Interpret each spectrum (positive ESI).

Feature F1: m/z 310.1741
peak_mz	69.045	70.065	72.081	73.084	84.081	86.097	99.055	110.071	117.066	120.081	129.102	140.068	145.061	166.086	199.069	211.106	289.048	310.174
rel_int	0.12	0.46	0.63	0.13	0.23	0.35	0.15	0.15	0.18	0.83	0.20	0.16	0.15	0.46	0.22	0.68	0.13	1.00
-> Ion C13H25N3NaO4+, likely [M+Na]+ of C13H25N3O4; structure open. (p = 0.72). Retention 52 s.
Fragment ions: 69.045: C3H5N2+; 70.065: C4H8N+; 72.081: C4H10N+; 84.081: C5H10N+; 86.097: C5H12N+; 99.055: C4H7N2O+; 110.071: C5H8N3+; 117.066: C4H9N2O2+; 120.081: C8H10N+; 129.102: C6H13N2O+; 140.068: C5H11NNaO2+; 145.061: C5H9N2O3+; 166.086: C9H12NO2+; 199.069: C6H12N2NaO4+; 211.106: C8H16N2NaO3+; 310.174: precursor

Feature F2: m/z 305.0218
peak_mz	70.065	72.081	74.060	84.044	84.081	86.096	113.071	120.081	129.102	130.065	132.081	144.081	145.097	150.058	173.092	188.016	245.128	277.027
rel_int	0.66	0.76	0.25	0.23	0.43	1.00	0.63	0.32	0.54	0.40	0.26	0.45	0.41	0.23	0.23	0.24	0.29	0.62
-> Likely iron adduct ion: FeC12H13N2O4+. A better scan would help confirm this. (p = 0.68). Retention 65 s.

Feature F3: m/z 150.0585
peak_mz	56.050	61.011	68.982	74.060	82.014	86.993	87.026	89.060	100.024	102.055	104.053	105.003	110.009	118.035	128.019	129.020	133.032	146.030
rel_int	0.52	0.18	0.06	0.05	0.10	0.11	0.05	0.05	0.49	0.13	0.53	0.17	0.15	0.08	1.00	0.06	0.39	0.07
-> The ion is C5H12NO2S+. Some main peaks are unassigned, so the spectrum may be mixed. Retention 68 s.

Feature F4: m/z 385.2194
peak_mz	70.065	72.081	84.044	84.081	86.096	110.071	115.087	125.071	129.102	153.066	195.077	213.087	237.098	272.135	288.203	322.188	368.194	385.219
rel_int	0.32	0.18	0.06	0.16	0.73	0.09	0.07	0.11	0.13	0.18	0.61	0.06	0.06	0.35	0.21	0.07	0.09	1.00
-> Ion formula probably C16H29N6O5+. (p = 0.85). Retention 68 s.
Fragment ions: 70.065: C4H8N+; 72.081: C4H10N+; 84.044: C4H6NO+; 84.081: C5H10N+; 86.096: C5H12N+; 110.071: C5H8N3+; 115.087: C5H11N2O+; 125.071: C6H9N2O+; 129.102: C6H13N2O+; 153.066: C7H9N2O2+; 195.077: C9H11N2O3+; 213.087: C9H13N2O4+; 237.098: C10H13N4O3+; 272.135: C10H18N5O4+; 288.203: C12H26N5O3+; 322.188: C15H24N5O3+; 368.194: C16H26N5O5+; 385.219: precursor

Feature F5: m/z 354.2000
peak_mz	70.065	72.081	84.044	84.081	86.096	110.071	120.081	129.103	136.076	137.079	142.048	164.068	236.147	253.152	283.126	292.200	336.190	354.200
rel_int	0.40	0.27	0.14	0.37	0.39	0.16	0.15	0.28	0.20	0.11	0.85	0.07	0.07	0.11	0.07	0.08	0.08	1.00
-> Ion C15H29N3NaO5+, likely [M+Na]+ of C15H29N3O5; structure open. (p = 0.86). Retention 40 s.
Fragment ions: 70.065: C4H8N+; 72.081: C4H10N+; 84.044: C4H6NO+; 84.081: C5H10N+; 86.096: C5H12N+; 110.071: C5H8N3+; 120.081: C8H10N+; 129.103: C6H13N2O+; 136.076: C8H10NO+; 142.048: C4H9NNaO3+; 164.068: C7H11NNaO2+; 253.152: C11H22N2NaO3+; 283.126: C11H20N2NaO5+; 292.200: C14H27N3NaO2+; 336.190: C15H27N3NaO4+; 354.200: precursor

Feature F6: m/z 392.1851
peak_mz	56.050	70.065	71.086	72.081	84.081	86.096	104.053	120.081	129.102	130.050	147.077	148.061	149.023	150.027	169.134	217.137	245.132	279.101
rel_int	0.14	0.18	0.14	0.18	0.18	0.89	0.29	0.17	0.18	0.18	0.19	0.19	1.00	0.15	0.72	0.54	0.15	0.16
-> Tentatively Leu-Met-Glu, CSCCC(NC(=O)C(N)CC(C)C)C(=O)NC(CCC(=O)O)C(=O)O or a related isomer (C16H29N3O6S, [M+H]+). (p = 0.52). Retention 55 s.
Fragment ions: 56.050: C3H6N+; 70.065: C4H8N+; 71.086: C5H11+; 72.081: C4H10N+; 84.081: C5H10N+; 86.096: C5H12N+; 104.053: C4H10NS+; 120.081: C8H10N+; 129.102: C6H13N2O+; 130.050: C5H8NO3+; 147.077: C5H11N2O3+; 148.061: C5H10NO4+; 149.023: C8H5O3+; 169.134: C9H17N2O+; 217.137: C10H21N2OS+; 245.132: C11H21N2O2S+; 279.101: C10H19N2O5S+
Candidates for C16H29N3O6S [M+H]+, with the chance of each: Leu-Met-Glu, CSCCC(NC(=O)C(N)CC(C)C)C(=O)NC(CCC(=O)O)C(=O)O: 14%; none of these: 86%

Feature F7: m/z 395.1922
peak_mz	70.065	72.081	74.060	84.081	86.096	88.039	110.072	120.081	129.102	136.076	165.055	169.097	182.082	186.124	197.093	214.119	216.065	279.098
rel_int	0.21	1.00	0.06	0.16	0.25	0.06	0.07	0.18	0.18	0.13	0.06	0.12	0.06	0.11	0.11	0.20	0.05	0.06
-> Tentatively Val-Asn-Tyr, CC(C)C(N)C(=O)NC(CC(N)=O)C(=O)NC(Cc1ccc(O)cc1)C(=O)O or a related isomer (C18H26N4O6, [M+H]+). (p = 0.51). Retention 70 s.
Fragment ions: 70.065: C4H8N+; 72.081: C4H10N+; 74.060: C3H8NO+; 84.081: C5H10N+; 86.096: C5H12N+; 88.039: C3H6NO2+; 110.072: C5H8N3+; 120.081: C8H10N+; 129.102: C6H13N2O+; 136.076: C8H10NO+; 165.055: C9H9O3+; 169.097: C8H13N2O2+; 182.082: C9H12NO3+; 186.124: C8H16N3O2+; 197.093: C9H13N2O3+; 214.119: C9H16N3O3+; 216.065: C12H10NO3+; 279.098: C13H15N2O5+
Candidates for C18H26N4O6 [M+H]+, with the chance of each: Val-Asn-Tyr, CC(C)C(N)C(=O)NC(CC(N)=O)C(=O)NC(Cc1ccc(O)cc1)C(=O)O: 32%; none of these: 68%

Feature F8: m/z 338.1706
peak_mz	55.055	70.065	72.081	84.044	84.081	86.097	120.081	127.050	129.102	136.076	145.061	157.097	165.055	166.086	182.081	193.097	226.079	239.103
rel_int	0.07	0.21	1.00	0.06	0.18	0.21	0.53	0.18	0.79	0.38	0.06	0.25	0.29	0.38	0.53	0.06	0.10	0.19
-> Tentatively Val-Gly-Tyr, CC(C)C(N)C(=O)NCC(=O)NC(Cc1ccc(O)cc1)C(=O)O or a related isomer (C16H23N3O5, [M+H]+). (p = 0.52). Retention 66 s.
Fragment ions: 55.055: C4H7+; 70.065: C4H8N+; 72.081: C4H10N+; 84.044: C4H6NO+; 84.081: C5H10N+; 86.097: C5H12N+; 120.081: C8H10N+; 127.050: C5H7N2O2+; 129.102: C6H13N2O+; 136.076: C8H10NO+; 145.061: C5H9N2O3+; 157.097: C7H13N2O2+; 165.055: C9H9O3+; 166.086: C9H12NO2+; 182.081: C9H12NO3+; 193.097: C10H13N2O2+; 239.103: C11H15N2O4+
Candidates for C16H23N3O5 [M+H]+, with the chance of each: Val-Gly-Tyr, CC(C)C(N)C(=O)NCC(=O)NC(Cc1ccc(O)cc1)C(=O)O: 34%; Gly-Val-Tyr, CC(C)C(NC(=O)CN)C(=O)NC(Cc1ccc(O)cc1)C(=O)O: 8%; none of these: 58%

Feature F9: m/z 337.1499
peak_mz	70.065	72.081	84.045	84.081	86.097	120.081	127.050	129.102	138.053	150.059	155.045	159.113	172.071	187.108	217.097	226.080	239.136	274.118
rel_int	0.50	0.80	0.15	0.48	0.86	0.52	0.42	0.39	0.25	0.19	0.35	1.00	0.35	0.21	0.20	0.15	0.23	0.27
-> Ion C15H21N4O5+, likely [M+H]+ of C15H20N4O5; structure open. A better scan would help confirm this. (p = 0.79). Retention 53 s.
Fragment ions: 70.065: C4H8N+; 72.081: C4H10N+; 84.045: C4H6NO+; 84.081: C5H10N+; 86.097: C5H12N+; 120.081: C8H10N+; 127.050: C5H7N2O2+; 129.102: C6H13N2O+; 155.045: C6H7N2O3+; 159.113: C7H15N2O2+; 172.071: C6H10N3O3+; 187.108: C8H15N2O3+; 217.097: C12H13N2O2+; 274.118: C14H16N3O3+
Candidates for C15H20N4O5 [M+H]+, with the chance of each: Gly-Asn-Phe, NCC(=O)NC(CC(N)=O)C(=O)NC(Cc1ccccc1)C(=O)O: 40%; none of these: 60%

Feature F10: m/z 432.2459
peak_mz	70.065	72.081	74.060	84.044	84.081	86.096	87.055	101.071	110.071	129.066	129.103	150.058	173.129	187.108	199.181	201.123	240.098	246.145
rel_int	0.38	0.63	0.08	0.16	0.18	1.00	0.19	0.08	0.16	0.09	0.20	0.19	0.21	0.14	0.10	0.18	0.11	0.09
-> Small ions: 173.129 C8H17N2O2+, 129.103 C6H13N2O+, 129.066 C5H9N2O2+, 110.071 C5H8N3+, 101.071 C4H9N2O+, 87.055 C3H7N2O+, 86.096 C5H12N+, 84.081 C5H10N+, 84.044 C4H6NO+, 74.060 C3H8NO+, 72.081 C4H10N+, 70.065 C4H8N+. Candidate ion formulas, none certain: C18H34N5O7+ (score 0.19, explains 95%). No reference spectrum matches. Retention 73 s.

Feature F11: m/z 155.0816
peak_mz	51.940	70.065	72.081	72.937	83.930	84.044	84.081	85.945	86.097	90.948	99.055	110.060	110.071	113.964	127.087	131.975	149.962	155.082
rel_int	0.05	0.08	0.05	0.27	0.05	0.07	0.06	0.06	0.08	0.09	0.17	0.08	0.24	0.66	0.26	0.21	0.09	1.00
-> Ion formula probably C7H11N2O2+. Retention 66 s.

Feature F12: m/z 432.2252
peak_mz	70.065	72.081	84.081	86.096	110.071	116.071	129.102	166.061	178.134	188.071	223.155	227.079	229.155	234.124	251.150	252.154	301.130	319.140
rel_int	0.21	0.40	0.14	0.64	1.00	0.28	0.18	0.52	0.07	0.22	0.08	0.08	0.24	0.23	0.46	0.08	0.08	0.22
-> Small ions: 129.102 C6H13N2O+, 116.071 C5H10NO2+, 110.071 C5H8N3+, 86.096 C5H12N+, 84.081 C5H10N+, 72.081 C4H10N+, 70.065 C4H8N+. No formula scored well. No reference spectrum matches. Retention 63 s.

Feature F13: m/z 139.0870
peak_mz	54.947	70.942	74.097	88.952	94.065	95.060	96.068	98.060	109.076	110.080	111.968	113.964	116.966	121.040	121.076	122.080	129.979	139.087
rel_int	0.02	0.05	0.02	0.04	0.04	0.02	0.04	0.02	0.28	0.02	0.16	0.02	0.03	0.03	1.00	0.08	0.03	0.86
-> Ion C7H11N2O+, likely [M+H]+ of C7H10N2O; structure open. (p = 0.86). Retention 42 s.
Fragment ions: 109.076: C6H9N2+; 121.076: C7H9N2+; 139.087: precursor
Candidates for C7H10N2O [M+H]+, with the chance of each: 3-(2-methyl-1H-imidazol-5-yl)prop-2-en-1-ol, Cc1ncc(C=CCO)[nH]1: 8%; 3-(5-methyl-1H-imidazol-4-yl)prop-2-en-1-ol, Cc1[nH]cnc1C=CCO: 7%; none of these: 85%

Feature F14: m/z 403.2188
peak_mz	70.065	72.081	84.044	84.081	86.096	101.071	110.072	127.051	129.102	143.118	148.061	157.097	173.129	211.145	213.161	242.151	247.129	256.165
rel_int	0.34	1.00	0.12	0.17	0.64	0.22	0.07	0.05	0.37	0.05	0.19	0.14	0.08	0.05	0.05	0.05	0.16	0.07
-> Ion formula probably C17H31N4O7+. (p = 0.53). Retention 43 s.
Fragment ions: 70.065: C4H8N+; 72.081: C4H10N+; 84.044: C4H6NO+; 84.081: C5H10N+; 86.096: C5H12N+; 101.071: C4H9N2O+; 110.072: C5H8N3+; 127.051: C5H7N2O2+; 129.102: C6H13N2O+; 143.118: C7H15N2O+; 148.061: C5H10NO4+; 157.097: C7H13N2O2+; 173.129: C8H17N2O2+; 211.145: C11H19N2O2+; 213.161: C11H21N2O2+; 242.151: C11H20N3O3+; 247.129: C10H19N2O5+; 256.165: C12H22N3O3+

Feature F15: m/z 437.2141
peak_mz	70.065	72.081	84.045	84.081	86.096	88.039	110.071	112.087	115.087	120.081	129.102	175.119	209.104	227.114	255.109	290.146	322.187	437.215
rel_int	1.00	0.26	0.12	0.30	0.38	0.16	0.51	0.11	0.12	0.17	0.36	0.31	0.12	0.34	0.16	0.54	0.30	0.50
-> Tentatively Asp-Arg-Phe, NC(N)=NCCCC(NC(=O)C(N)CC(=O)O)C(=O)NC(Cc1ccccc1)C(=O)O or a related isomer (C19H28N6O6, [M+H]+). Class: Polypeptides. (p = 0.59). Retention 40 s.
Fragment ions: 70.065: C4H8N+; 72.081: C4H10N+; 84.045: C4H6NO+; 84.081: C5H10N+; 86.096: C5H12N+; 88.039: C3H6NO2+; 110.071: C5H8N3+; 112.087: C5H10N3+; 115.087: C5H11N2O+; 120.081: C8H10N+; 129.102: C6H13N2O+; 175.119: C6H15N4O2+; 209.104: C9H13N4O2+; 227.114: C9H15N4O3+; 255.109: C10H15N4O4+; 290.146: C10H20N5O5+; 322.187: C15H24N5O3+; 437.215: precursor
Candidates for C19H28N6O6 [M+H]+, with the chance of each: Asp-Arg-Phe, NC(N)=NCCCC(NC(=O)C(N)CC(=O)O)C(=O)NC(Cc1ccccc1)C(=O)O: 59%; none of these: 41%

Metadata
Source: Bifidobacterium longum
Instrument: Q Exactive
Preparation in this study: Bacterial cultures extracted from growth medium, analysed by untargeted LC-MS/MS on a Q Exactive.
Sample: time: 72 h; material: bacterial culture; strain: G000007525 | Bifidobacterium longum subsp. longum 44B; treatment: bile acids added
Title: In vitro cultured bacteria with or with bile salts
Tags: Bile acids, Mono-culture
